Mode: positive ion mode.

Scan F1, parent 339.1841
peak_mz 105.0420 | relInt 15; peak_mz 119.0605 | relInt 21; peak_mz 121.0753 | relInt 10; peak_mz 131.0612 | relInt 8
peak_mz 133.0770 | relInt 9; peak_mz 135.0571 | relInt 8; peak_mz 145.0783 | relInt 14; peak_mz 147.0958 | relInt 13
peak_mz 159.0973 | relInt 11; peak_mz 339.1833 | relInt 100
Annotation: Low-mass fragments fit 119.0605 C7H7N2+. It comes off at 4.1 min.

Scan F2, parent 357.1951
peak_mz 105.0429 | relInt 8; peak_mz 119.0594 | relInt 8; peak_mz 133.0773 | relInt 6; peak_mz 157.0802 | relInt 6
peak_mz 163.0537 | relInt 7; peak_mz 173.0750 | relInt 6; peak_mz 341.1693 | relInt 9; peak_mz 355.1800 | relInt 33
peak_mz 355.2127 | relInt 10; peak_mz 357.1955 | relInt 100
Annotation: No confident match or formula. It comes off at 4.1 min.

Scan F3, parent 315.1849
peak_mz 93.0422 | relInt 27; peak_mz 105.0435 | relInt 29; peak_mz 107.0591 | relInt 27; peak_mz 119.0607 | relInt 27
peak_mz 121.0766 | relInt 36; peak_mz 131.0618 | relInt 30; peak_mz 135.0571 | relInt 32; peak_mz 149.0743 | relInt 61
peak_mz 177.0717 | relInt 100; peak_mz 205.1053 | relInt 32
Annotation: Low-mass fragments fit 119.0607 C7H7N2+. It comes off at 4.1 min.

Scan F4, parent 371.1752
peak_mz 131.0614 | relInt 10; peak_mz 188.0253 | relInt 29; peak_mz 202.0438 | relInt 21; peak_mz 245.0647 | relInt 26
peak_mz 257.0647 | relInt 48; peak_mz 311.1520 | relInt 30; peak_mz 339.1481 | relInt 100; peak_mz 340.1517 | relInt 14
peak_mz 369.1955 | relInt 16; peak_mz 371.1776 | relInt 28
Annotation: Losses from the precursor: CH4O to 339.1481. It comes off at 4.1 min.

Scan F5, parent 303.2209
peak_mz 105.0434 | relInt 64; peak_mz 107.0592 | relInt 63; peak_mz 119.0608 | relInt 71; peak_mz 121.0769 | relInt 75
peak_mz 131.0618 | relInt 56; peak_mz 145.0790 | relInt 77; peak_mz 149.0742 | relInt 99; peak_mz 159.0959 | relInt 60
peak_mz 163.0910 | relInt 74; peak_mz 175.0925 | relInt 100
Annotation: Not annotated. It comes off at 4.1 min.

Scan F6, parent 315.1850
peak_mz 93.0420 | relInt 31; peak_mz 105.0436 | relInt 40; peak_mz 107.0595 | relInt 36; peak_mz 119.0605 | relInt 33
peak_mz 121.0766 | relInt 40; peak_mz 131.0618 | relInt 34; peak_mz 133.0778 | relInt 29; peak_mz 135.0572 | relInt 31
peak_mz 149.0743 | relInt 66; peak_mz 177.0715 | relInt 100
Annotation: Low-mass fragments fit 119.0605 C7H7N2+. It comes off at 4.1 min.

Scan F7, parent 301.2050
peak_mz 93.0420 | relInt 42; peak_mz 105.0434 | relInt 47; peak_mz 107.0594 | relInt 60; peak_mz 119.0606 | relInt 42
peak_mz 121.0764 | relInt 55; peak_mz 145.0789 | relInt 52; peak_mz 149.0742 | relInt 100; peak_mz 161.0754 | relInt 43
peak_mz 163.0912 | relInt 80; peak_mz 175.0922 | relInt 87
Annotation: Not annotated. It comes off at 4.1 min.

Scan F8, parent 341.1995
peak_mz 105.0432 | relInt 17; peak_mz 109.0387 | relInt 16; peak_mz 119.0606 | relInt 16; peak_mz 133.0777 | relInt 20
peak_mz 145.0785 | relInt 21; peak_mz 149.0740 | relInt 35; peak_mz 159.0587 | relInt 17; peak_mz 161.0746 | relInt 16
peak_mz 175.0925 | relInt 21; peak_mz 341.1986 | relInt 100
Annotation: Low-mass fragments fit 119.0606 C7H7N2+. It comes off at 4.2 min.

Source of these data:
Organism or sample type: Sarcophyton glaucum
MS platform: maXis
Sample: extract: dichloromethane-methanol (1:1); strain: S. glaucum clade D; setting: Neco Channel; latitude and longitude as deposited: 7.21 N, 134.38 E; material: soft coral crude extract; method: C18 reverse phase, ESI positive, maXis
Study: Sarcophyton coral samples from Palau
Repository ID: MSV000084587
